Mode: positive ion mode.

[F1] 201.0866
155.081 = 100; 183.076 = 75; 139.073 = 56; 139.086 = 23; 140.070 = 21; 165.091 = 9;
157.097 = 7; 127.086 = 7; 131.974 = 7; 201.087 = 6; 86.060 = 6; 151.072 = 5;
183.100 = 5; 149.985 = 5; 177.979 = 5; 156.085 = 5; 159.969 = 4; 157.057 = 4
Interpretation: Likely formula C8H12N2O4 ([M+H]+, ion C8H13N2O4+). Elutes at 34 s.
Peak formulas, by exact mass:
  201.087 C8H13N2O4+ (precursor)
  183.076 C8H11N2O3+ loss of H2O
  157.097 C7H13N2O2+ loss of CO2
  155.081 C7H11N2O2+ loss of CH2O2
  140.070 C7H10NO2+ loss of CH3NO2
  139.086 C7H11N2O+ loss of CH2O3
  127.086 C6H11N2O+ loss of C2H2O3
  86.060 C4H8NO+ loss of C4H5NO3

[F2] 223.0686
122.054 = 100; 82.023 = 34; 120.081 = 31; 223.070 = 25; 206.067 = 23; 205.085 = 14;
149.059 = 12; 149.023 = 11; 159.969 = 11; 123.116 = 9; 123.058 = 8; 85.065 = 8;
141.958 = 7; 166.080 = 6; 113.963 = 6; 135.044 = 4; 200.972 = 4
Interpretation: Ion formula C8H12N2NaO4+; adduct and structure open. Another ion of the same compound would help confirm this. Elutes at 35 s.

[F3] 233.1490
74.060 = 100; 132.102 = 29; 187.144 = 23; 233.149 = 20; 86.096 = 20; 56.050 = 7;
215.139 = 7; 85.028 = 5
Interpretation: Likely formula C10H20N2O4 ([M+H]+, ion C10H21N2O4+). Likely class: Carboxylic acids and derivatives. Elutes at 35 s.
Peak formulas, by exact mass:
  233.149 C10H21N2O4+ (precursor)
  215.139 C10H19N2O3+ loss of H2O
  187.144 C9H19N2O2+ loss of CH2O2
  132.102 C6H14NO2+ loss of C4H7NO2
  86.096 C5H12N+ loss of C5H9NO4
  85.028 C4H5O2+ loss of C6H16N2O2
  74.060 C3H8NO+ loss of C7H13NO3
  56.050 C3H6N+ loss of C7H15NO4
Ranked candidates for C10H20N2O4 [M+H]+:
  30% Threonylleucine, CC(C)CC(NC(=O)C(N)C(C)O)C(=O)O
  10% Thr-Ile, CCC(C)C(NC(=O)C(N)C(C)O)C(=O)O
  60% other

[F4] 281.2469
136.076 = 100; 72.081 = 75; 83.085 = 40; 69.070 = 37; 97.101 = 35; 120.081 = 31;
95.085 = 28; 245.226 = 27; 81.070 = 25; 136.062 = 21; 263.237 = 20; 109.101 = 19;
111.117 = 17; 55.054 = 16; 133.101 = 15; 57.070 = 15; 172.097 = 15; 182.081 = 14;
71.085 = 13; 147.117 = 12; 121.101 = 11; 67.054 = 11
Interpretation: Neutral losses: H2O to 263.237, 2 H2O to 245.226. Fragments with one fitting formula: 111.117 C8H15+, 109.101 C8H13+, 97.101 C7H13+, 95.085 C7H11+, 83.085 C6H11+, 81.070 C6H9+, 72.081 C4H10N+, 71.085 C5H11+, 69.070 C5H9+, 67.054 C5H7+, 57.070 C4H9+, 55.054 C4H7+. Elutes at 35 s.

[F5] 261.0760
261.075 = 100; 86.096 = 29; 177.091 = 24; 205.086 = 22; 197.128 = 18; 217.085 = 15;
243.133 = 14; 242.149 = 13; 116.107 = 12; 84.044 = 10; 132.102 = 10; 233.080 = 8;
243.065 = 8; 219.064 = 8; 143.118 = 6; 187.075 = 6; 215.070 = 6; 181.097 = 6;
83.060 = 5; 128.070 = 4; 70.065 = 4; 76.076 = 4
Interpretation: Neutral losses: H2O to 243.065, CO2 to 217.085, CH2O2 to 215.070, C2H2O3 to 187.075. Fragments with one fitting formula: 132.102 C6H14NO2+, 128.070 C6H10NO2+, 116.107 C6H14NO+, 86.096 C5H12N+, 84.044 C4H6NO+, 83.060 C4H7N2+, 76.076 C3H10NO+, 70.065 C4H8N+. Often a marker: 86.096 (leucine or isoleucine immonium), 84.044 (glutamate or glutamine fragment); isomers are possible. Elutes at 35 s.

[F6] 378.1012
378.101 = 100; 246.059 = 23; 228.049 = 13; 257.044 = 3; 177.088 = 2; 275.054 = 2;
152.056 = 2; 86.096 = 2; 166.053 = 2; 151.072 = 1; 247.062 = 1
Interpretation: Tentative composition C13H17N5NaO7+. Elutes at 35 s.
Peak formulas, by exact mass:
  378.101 C13H17N5NaO7+ (precursor)
  246.059 C8H9N5NaO3+ loss of C5H8O4
  228.049 C8H7N5NaO2+ loss of C5H10O5
  177.088 C9H14NaO2+
  152.056 C5H6N5O+
  151.072 C7H12NaO2+
  86.096 C5H12N+

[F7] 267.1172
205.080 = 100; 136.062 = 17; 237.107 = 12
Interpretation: Likely formula C8H16N6O3 ([M+Na]+, ion C8H16N6NaO3+). Elutes at 36 s.
Peak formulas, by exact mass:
  237.107 C7H14N6NaO2+ loss of CH2O
  205.080 C6H10N6NaO+ loss of C2H6O2
  136.062 C5H6N5+ loss of C3H10NNaO3
Ranked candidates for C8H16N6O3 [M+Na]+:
  47% COCN(COC)c1nc(N)nc(NCO)n1
  10% COCNc1nc(NCO)nc(NCOC)n1
  5% COCNc1nc(N)nc(N(CO)COC)n1
  38% other

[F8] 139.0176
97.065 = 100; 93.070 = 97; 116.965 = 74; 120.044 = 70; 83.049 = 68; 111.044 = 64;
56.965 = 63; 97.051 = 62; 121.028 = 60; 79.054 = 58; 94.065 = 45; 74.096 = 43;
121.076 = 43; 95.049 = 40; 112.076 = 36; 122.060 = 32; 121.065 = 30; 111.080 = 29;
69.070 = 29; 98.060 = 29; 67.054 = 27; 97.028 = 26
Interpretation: No annotation. Elutes at 37 s.

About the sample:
Organism: Alternaria
Instrument: Q Exactive
Preparation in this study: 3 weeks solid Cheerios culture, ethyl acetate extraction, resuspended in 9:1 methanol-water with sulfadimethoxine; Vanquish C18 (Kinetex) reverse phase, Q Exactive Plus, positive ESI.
This injection: time: 3 weeks; material: fungal culture extract; extract: ethyl acetate; method: C18 reverse phase, positive ESI, Q Exactive
Title: Chemical and Genetic Fungal Diversity
Accession: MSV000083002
